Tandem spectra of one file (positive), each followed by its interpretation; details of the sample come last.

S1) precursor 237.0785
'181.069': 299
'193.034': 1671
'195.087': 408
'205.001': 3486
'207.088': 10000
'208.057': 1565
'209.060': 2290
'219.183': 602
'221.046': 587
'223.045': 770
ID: Likely siloxane background ion. A better scan would help confirm this. RT 11.4 min.

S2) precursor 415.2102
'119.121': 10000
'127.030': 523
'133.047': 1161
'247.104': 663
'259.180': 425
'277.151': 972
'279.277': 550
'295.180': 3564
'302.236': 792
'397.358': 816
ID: Best ion formula, uncertain: C24H31O6+. A better scan would help confirm this. Much of the strong signal is not assigned to this ion. RT 11.5 min.

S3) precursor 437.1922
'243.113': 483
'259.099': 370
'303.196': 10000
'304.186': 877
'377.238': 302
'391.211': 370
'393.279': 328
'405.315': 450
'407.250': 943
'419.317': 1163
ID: Best ion formula, uncertain: C24H30NaO6+. This ion alone may not settle the call. RT 11.5 min.

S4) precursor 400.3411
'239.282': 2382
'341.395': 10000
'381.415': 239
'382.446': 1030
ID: Best ion formula, uncertain: C23H46NO4+. A better scan would help confirm this. Much of the strong signal is not assigned to this ion. RT 11.5 min.

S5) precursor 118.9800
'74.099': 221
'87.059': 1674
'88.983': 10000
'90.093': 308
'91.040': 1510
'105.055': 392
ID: Likely inorganic or metal-containing ion. A better scan would help confirm this. RT 11.6 min.

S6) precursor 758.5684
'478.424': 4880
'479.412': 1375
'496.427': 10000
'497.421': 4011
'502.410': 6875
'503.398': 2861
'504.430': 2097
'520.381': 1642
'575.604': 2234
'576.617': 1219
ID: Best ion formula, uncertain: C42H81NO8P+. A better scan would help confirm this. RT 11.6 min.
Peak formulas, by exact mass: 478.424 C30H56NO3+; 479.412 C30H55O4+; 497.421 C30H57O5+

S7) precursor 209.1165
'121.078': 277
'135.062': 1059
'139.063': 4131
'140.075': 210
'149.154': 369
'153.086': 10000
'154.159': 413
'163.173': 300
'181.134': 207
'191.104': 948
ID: Composition C12H17O3+; not identified further. A better scan would help confirm this. Much of the strong signal is not assigned to this ion. RT 11.6 min.

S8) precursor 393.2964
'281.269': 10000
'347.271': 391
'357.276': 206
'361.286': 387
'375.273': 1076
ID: Best ion formula, uncertain: C22H42NaO4+. This ion alone may not settle the call. RT 11.7 min.

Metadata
Species: Homo sapiens
Acquired on: LTQ Orbitrap Velos (Thermo Scientific)
Preparation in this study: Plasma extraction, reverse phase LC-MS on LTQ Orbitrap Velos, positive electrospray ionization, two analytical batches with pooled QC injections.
This injection: material: maternal plasma
Title: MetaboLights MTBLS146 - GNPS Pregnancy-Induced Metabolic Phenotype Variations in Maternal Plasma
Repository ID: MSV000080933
